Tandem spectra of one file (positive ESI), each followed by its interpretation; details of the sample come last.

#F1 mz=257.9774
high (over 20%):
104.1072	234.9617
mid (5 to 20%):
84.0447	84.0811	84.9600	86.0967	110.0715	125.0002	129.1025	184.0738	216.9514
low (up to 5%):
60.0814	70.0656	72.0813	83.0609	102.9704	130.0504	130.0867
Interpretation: No confident match or formula. Elutes at 0.2 min.

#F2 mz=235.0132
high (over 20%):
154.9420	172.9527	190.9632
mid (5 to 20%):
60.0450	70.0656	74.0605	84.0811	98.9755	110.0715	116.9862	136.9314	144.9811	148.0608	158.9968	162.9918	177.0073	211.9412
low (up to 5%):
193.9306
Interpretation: By mass alone: 70.0656 C4H8N+, 60.0450 C2H6NO+. Elutes at 0.3 min.

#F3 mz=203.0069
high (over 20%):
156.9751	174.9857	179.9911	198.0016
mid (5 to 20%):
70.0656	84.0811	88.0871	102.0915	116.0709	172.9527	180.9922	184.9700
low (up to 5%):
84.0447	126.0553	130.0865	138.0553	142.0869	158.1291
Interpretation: Not annotated. Elutes at 0.3 min.

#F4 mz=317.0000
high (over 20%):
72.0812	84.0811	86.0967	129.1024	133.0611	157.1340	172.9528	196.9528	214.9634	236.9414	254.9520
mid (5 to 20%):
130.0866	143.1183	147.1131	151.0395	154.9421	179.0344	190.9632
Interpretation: By mass alone: 86.0967 C5H12N+, 84.0811 C5H10N+, 72.0812 C4H10N+. Commonly read as 86.0967 (leucine or isoleucine immonium), 84.0811 (lysine or pipecolate immonium), though other structures fit. Elutes at 0.3 min.

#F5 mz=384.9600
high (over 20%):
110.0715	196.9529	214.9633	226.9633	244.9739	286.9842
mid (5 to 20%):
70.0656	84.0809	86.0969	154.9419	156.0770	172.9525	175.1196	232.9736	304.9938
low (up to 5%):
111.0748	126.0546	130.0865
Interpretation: Likely inorganic or metal-containing ion. Estimated probability 0.80. Elutes at 0.3 min.

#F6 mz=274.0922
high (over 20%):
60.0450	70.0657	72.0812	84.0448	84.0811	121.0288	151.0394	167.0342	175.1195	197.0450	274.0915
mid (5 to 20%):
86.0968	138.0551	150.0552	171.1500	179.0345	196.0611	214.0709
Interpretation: Peaks explained: 167.0342 C8H7O4+, 121.0288 C7H5O2+, 84.0811 C5H10N+, 72.0812 C4H10N+. [M+H-2H2O]+ of C11H19NO9; a weak lead is N-acetylneuraminate, CC(=O)NC1C(O)CC(O)(C(=O)O)OC1C(O)C(O)CO or something close to it. Class: Organooxygen compounds. Estimated probability 0.64. Elutes at 0.4 min.
Chance of each structure: 0.49 N-acetylneuraminate, CC(=O)NC1C(O)CC(O)(C(=O)O)OC1C(O)C(O)CO as [M+H-2H2O]+; 0.21 5-N-Acetyl-2-deoxy-2,3-didehydro-neuraminic acid, CC(=O)NC1C(O)C=C(C(=O)O)OC1C(O)C(O)CO as [M+H-H2O]+; 0.04 N-acetyl-2,7-anhydro-alpha-neuraminic acid, CC(=O)NC1C(O)CC2(C(=O)O)OC(C(O)CO)C1O2 as [M+H-H2O]+; 0.04 Aceneuramic acid, CC(=O)NC(C(O)CC(=O)C(=O)O)C(O)C(O)C(O)CO as [M+H-2H2O]+; 0.03 CC(=O)NC1C2CC(O)(OC1C(O)C(O)CO)C(=O)O2 as [M+H-H2O]+; 0.19 not listed

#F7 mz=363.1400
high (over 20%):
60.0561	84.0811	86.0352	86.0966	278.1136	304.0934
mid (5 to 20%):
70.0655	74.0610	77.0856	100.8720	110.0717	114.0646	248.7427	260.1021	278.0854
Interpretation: By mass alone: 86.0966 C5H12N+, 84.0811 C5H10N+, 70.0655 C4H8N+. Commonly read as 86.0966 (leucine or isoleucine immonium), 84.0811 (lysine or pipecolate immonium), though other structures fit. Elutes at 0.6 min.

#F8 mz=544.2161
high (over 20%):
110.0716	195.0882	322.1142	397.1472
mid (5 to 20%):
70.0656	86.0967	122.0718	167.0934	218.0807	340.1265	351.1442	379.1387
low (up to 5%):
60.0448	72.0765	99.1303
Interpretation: By mass alone: 110.0716 C5H8N3+, 86.0967 C5H12N+, 70.0656 C4H8N+. Commonly read as 110.0716 (histidine immonium), though other structures fit. Elutes at 2.1 min.

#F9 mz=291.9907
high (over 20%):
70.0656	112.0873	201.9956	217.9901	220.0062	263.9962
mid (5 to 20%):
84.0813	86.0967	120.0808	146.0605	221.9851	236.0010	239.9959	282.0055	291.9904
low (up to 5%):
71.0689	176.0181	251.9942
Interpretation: Likely iron adduct ion: FeC11H10NO5+. Estimated probability 0.80. Elutes at 2.2 min.

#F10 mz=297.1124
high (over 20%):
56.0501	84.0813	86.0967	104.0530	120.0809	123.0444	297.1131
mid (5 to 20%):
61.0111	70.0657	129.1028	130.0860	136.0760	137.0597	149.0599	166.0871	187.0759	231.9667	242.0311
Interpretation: Candidate ion formulas, none certain: C11H17N6O2S+ (score 0.11, explains 91%). By mass alone: 123.0444 C7H7O2+, 120.0809 C8H10N+, 56.0501 C3H6N+. Commonly read as 120.0809 (phenylalanine immonium), though other structures fit. Elutes at 2.3 min.

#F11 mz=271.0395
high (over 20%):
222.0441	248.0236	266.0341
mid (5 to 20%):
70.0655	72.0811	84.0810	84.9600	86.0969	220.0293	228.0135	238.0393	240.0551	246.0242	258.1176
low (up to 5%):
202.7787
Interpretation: Likely metal adduct ion. Estimated probability 0.66. Elutes at 2.4 min.

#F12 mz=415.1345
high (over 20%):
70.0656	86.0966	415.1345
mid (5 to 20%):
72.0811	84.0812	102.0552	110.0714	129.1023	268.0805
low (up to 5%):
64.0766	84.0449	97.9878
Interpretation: By mass alone: 86.0966 C5H12N+, 72.0811 C4H10N+, 70.0656 C4H8N+. Commonly read as 86.0966 (leucine or isoleucine immonium), 70.0656 (proline immonium), though other structures fit. Elutes at 2.4 min.

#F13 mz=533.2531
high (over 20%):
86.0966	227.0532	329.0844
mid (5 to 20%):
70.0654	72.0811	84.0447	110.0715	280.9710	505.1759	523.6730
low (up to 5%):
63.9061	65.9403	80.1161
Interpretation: Best ion formula, uncertain: C28H38KN4O4+. Another ion of the same compound would help confirm this. Elutes at 2.4 min.

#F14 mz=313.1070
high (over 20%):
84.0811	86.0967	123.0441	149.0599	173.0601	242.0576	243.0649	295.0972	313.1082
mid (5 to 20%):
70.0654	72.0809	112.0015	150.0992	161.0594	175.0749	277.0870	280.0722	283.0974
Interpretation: Candidate ion formulas, none certain: C10H21N2O7S+ (score 0.09, explains 79%). Losses from the precursor: H2O to 295.0972. By mass alone: 86.0967 C5H12N+, 84.0811 C5H10N+, 70.0654 C4H8N+. Commonly read as 86.0967 (leucine or isoleucine immonium), 84.0811 (lysine or pipecolate immonium), though other structures fit. Elutes at 2.7 min.

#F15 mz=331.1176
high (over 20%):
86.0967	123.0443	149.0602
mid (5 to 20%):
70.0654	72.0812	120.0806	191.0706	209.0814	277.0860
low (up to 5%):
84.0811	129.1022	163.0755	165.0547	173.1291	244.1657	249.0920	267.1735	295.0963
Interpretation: Losses from the precursor: 3 H2O to 277.0860. By mass alone: 123.0443 C7H7O2+, 120.0806 C8H10N+, 86.0967 C5H12N+. Commonly read as 120.0806 (phenylalanine immonium), 86.0967 (leucine or isoleucine immonium), though other structures fit. Elutes at 2.7 min.

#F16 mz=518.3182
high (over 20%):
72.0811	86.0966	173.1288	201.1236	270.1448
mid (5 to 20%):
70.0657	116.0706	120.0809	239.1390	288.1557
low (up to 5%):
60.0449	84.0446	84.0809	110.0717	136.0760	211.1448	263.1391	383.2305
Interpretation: By mass alone: 173.1288 C8H17N2O2+, 86.0966 C5H12N+, 72.0811 C4H10N+. Commonly read as 86.0966 (leucine or isoleucine immonium), though other structures fit. Elutes at 3.0 min.

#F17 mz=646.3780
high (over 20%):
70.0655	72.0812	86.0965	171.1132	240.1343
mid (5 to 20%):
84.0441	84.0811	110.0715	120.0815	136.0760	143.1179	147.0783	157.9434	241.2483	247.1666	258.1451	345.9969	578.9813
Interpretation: By mass alone: 86.0965 C5H12N+, 72.0812 C4H10N+, 70.0655 C4H8N+. Commonly read as 86.0965 (leucine or isoleucine immonium), 70.0655 (proline immonium), though other structures fit. Elutes at 3.0 min.

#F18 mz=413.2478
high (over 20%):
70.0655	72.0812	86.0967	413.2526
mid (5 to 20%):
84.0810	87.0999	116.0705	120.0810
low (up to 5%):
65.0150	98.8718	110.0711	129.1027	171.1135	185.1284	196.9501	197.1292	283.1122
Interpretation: Candidate ion formulas, none certain: C21H37N2O4S+ (score 0.19, explains 81%). By mass alone: 86.0967 C5H12N+, 72.0812 C4H10N+, 70.0655 C4H8N+. Commonly read as 86.0967 (leucine or isoleucine immonium), 70.0655 (proline immonium), though other structures fit. Elutes at 3.0 min.

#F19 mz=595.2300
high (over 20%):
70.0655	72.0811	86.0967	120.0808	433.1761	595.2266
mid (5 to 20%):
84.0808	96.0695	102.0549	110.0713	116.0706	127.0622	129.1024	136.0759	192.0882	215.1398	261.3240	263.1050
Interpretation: Losses from the precursor: C6H10O5 to 433.1761. By mass alone: 86.0967 C5H12N+, 72.0811 C4H10N+, 70.0655 C4H8N+. Commonly read as 86.0967 (leucine or isoleucine immonium), 70.0655 (proline immonium), though other structures fit. Elutes at 3.1 min.

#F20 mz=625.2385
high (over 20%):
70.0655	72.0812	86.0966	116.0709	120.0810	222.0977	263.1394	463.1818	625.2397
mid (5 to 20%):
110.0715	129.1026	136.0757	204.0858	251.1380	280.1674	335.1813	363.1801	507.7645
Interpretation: By mass alone: 116.0709 C5H10NO2+, 86.0966 C5H12N+, 72.0812 C4H10N+. Commonly read as 86.0966 (leucine or isoleucine immonium), though other structures fit. Elutes at 3.1 min.

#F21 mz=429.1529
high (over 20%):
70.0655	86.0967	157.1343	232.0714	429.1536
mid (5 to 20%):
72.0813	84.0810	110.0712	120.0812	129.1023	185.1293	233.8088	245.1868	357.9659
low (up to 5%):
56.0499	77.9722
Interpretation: By mass alone: 157.1343 C8H17N2O+, 86.0967 C5H12N+, 70.0655 C4H8N+. Commonly read as 86.0967 (leucine or isoleucine immonium), 70.0655 (proline immonium), though other structures fit. Elutes at 3.3 min.

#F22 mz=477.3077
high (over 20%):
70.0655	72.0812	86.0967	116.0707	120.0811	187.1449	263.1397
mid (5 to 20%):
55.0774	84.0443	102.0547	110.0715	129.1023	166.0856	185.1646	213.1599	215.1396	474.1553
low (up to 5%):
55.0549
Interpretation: Fragments: 187.1449 C9H19N2O2+, 120.0811 C8H10N+, 86.0967 C5H12N+, 72.0812 C4H10N+. Likely formula C25H40N4O5 ([M+H]+, ion C25H41N4O5+). Class: Polypeptides. Estimated probability 0.89. Elutes at 3.3 min.

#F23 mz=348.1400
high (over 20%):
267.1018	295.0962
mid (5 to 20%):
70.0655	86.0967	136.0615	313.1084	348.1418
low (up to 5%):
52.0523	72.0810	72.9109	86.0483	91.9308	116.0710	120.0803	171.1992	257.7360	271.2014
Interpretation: By mass alone: 86.0967 C5H12N+, 70.0655 C4H8N+. Elutes at 3.4 min.

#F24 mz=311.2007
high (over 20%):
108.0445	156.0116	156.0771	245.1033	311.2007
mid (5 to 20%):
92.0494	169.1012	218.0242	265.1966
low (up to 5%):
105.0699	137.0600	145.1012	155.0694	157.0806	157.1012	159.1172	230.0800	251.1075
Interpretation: Composition C21H27O2+; not identified further. Another ion of the same compound would help confirm this. Much of the strong signal is not assigned to this ion. Elutes at 3.5 min.

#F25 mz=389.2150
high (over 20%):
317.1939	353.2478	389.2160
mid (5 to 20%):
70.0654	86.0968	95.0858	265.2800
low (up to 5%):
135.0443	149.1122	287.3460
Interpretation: By mass alone: 95.0858 C7H11+, 86.0968 C5H12N+, 70.0654 C4H8N+. Elutes at 3.6 min.

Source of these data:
Species: Mus musculus
Mass spectrometer: Q Exactive
Sample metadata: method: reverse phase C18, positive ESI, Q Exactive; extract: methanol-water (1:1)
Data set: ABX 3D Mouse Plates 1-16
